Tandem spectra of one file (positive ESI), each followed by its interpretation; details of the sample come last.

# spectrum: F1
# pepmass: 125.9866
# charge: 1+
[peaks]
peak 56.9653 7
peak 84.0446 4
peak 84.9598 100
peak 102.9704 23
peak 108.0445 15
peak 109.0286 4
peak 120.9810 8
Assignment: Reads as calcium adduct ion (CaC3H4NO2+). RT = 156 s

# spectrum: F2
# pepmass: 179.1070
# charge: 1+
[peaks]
peak 89.0598 10
peak 91.0542 18 C7H7+ (loss of C4H8O2)
peak 105.0701 9 C8H9+ (loss of C3H6O2)
peak 111.9685 36
peak 119.0858 100 C9H11+ (loss of C2H4O2)
peak 120.0892 11
peak 129.9794 14
peak 133.1016 29 C10H13+ (loss of CH2O2)
peak 161.0963 15 C11H13O+ (loss of H2O)
peak 179.1070 24 C11H15O2+ precursor
Assignment: Ion C11H15O2+, likely [M+H]+ of C11H14O2; structure open. RT = 159 s

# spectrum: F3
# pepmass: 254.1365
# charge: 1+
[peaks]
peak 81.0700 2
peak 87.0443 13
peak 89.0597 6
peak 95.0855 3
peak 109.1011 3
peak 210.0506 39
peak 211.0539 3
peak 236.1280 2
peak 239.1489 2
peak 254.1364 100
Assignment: The ion is C11H21NNaO4+. Another ion of the same compound would help confirm this. RT = 151 s

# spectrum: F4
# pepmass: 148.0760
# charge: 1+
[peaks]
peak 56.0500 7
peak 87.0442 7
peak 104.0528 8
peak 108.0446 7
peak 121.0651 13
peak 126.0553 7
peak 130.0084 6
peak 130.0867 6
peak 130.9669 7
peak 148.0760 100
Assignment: Tentative composition C9H10NO+. This scan alone may not settle the call. RT = 160 s

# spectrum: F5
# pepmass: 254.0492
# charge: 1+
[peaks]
peak 87.0441 16 C4H7O2+ (loss of C7H5NO2S)
peak 89.0597 6
peak 95.0855 5
peak 121.1014 5
peak 133.0861 7
peak 190.0326 11 C10H8NOS+ (loss of CH2O2 + H2O)
peak 210.0503 15
peak 236.0378 100 C11H10NO3S+ (loss of H2O)
peak 237.0408 13
peak 254.0487 66 C11H12NO4S+ precursor
Assignment: Tentative composition C11H12NO4S+. This scan alone may not settle the call. RT = 155 s

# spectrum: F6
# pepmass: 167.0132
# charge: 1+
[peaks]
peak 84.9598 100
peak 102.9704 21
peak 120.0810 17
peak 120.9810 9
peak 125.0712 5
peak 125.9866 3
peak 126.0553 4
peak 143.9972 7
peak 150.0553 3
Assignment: Reads as calcium adduct ion (CaC5H7N2O2+). RT = 158 s

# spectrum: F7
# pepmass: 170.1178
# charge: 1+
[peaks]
peak 72.0810 11 C4H10N+ (loss of C5H6O2)
peak 89.0710 11
peak 100.1122 100 C6H14N+ (loss of C3H2O2)
peak 110.0602 9 C6H8NO+ (loss of C3H8O)
peak 113.1075 13
peak 130.9667 11
peak 138.0918 13 C8H12NO+ (loss of CH4O)
peak 142.1468 51
peak 148.9772 16
peak 170.1177 13 C9H16NO2+ precursor
Assignment: Ion C9H16NO2+, likely [M+H]+ of C9H15NO2; structure open. RT = 151 s

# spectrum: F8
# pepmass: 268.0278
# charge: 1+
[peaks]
peak 115.0392 3 C5H7O3+ (loss of C6H3NO2S)
peak 134.0602 3 C8H8NO+ (loss of C3H2O4S)
peak 136.0396 4 C7H6NO2+ (loss of C4H4O3S)
peak 152.0709 3 C8H10NO2+ (loss of C3O3S)
peak 154.0500 6 C7H8NO3+ (loss of C4H2O2S)
peak 180.0117 14 C8H6NO2S+ (loss of C3H4O3)
peak 232.0608 5
peak 250.0712 4
peak 250.1072 2
peak 268.0275 100 C11H10NO5S+ precursor
Assignment: Tentative composition C11H10NO5S+. RT = 152 s.
Chance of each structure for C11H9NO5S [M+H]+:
  1-O-methyl 2-O-(3-oxo-4H-1,4-benzothiazin-6-yl), COC(=O)C(=O)Oc1ccc2c(c1)NC(=O)CS2 7%
  O=C(O)CC1SC(=O)N(c2ccc(O)cc2)C1=O 6%
  O=C(O)CC1SC(=O)N(c2cccc(O)c2)C1=O 3%
  other 84%

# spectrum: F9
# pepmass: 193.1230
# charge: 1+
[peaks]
peak 89.0598 39
peak 91.0543 15 C7H7+ (loss of C5H10O2)
peak 119.0495 29 C8H7O+ (loss of C4H10O)
peak 133.0863 14
peak 133.1016 100 C10H13+ (loss of C2H4O2)
peak 135.0444 28 C8H7O2+ (loss of C4H10)
peak 147.1172 16 C11H15+ (loss of CH2O2)
peak 154.1227 19
peak 175.1121 15 C12H15O+ (loss of H2O)
peak 193.1231 15 C12H17O2+ precursor
Assignment: Ion C12H17O2+, likely [M+H]+ of C12H16O2; structure open. RT = 158 s

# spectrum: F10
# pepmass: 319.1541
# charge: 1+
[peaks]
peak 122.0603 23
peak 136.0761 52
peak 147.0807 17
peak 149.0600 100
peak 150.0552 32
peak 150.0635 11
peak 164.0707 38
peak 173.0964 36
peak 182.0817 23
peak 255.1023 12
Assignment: Ion C18H23O5+, likely [M+H]+ of C18H22O5; structure open. Much of the strong signal is not assigned to this ion. RT = 152 s

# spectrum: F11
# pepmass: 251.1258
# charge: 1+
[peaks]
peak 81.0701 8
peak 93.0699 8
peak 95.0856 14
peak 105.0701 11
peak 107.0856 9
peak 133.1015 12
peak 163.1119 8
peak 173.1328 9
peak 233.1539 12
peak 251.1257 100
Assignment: Small ions: 107.0856 C8H11+, 95.0856 C7H11+, 93.0699 C7H9+, 81.0701 C6H9+. RT = 157 s

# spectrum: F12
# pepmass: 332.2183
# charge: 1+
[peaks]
peak 60.0448 6 C2H6NO+
peak 86.0966 44 C5H12N+
peak 87.0554 11 C3H7N2O+
peak 123.0444 6 C7H7O2+
peak 132.1022 7 C6H14NO2+
peak 173.1288 100 C8H17N2O2+ (loss of C7H13NO3)
peak 174.1317 7
peak 175.0870 13 C10H11N2O+ (loss of C5H19NO4)
peak 201.1236 25 C9H17N2O3+ (loss of C6H13NO2)
peak 221.0923 16
Assignment: [M+H]+ of C15H29N3O5; a weak lead is Ser-Ile-Leu, CCC(C)C(NC(=O)C(N)CO)C(=O)NC(CC(C)C)C(=O)O or something close to it. Class: Carboxylic acids and derivatives. RT = 156 s.
Chance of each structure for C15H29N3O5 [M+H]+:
  Ser-Ile-Ile, CCC(C)C(NC(=O)C(NC(=O)C(N)CO)C(C)CC)C(=O)O 16%
  Ser-Ile-Leu, CCC(C)C(NC(=O)C(N)CO)C(=O)NC(CC(C)C)C(=O)O 10%
  Ser-Leu-Leu, CC(C)CC(NC(=O)C(CC(C)C)NC(=O)C(N)CO)C(=O)O 4%
  Ser-Leu-Ile, CCC(C)C(NC(=O)C(CC(C)C)NC(=O)C(N)CO)C(=O)O 4%
  other 66%

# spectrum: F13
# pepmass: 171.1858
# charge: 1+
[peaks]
peak 72.0811 13 C4H10N+ (loss of C6H13N)
peak 86.0965 7 C5H12N+ (loss of C5H11N)
peak 89.0710 9
peak 100.1122 100 C6H14N+ (loss of C4H9N)
peak 113.1075 13 C6H13N2+ (loss of C4H10)
peak 128.1437 7 C8H18N+ (loss of C2H5N)
peak 130.9668 11
peak 142.1468 51
peak 148.9772 16
peak 171.1858 16 C10H23N2+ precursor
Assignment: Ion C10H23N2+, likely [M+H]+ of C10H22N2; structure open. RT = 160 s.
Chance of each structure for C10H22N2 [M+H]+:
  N,N,N',N'-tetraethylethene-1,2-diamine, CCN(C=CN(CC)CC)CC 17%
  other 83%

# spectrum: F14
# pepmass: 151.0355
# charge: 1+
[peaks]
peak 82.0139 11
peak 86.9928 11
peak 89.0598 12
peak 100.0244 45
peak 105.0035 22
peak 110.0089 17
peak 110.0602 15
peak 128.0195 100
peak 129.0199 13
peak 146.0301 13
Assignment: Reads as magnesium adduct ion (MgC5H7N2O2+). RT = 158 s

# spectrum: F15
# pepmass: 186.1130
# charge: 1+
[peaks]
peak 55.9350 17
peak 81.0700 13 C6H9+ (loss of C3H7NO3)
peak 84.0445 13 C4H6NO+ (loss of C5H10O2)
peak 109.0649 15 C7H9O+ (loss of C2H7NO2)
peak 119.9755 15
peak 126.0552 23 C6H8NO2+ (loss of C3H8O)
peak 126.0917 100 C7H12NO+ (loss of C2H4O2)
peak 128.9510 14
peak 163.9404 19
peak 186.1130 57 C9H16NO3+ precursor
Assignment: Ion C9H16NO3+, likely [M+H]+ of C9H15NO3; structure open. This scan alone may not settle the call. RT = 155 s

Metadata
Sample origin: Homo sapiens
Acquired on: Q Exactive
Preparation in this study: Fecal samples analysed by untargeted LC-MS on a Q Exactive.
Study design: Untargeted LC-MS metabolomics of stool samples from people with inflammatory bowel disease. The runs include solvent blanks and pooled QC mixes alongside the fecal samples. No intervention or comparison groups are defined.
Material: feces
Clinical group: inflammatory bowel disease
Project: IBD Stool Samples Metabolomics
Accession: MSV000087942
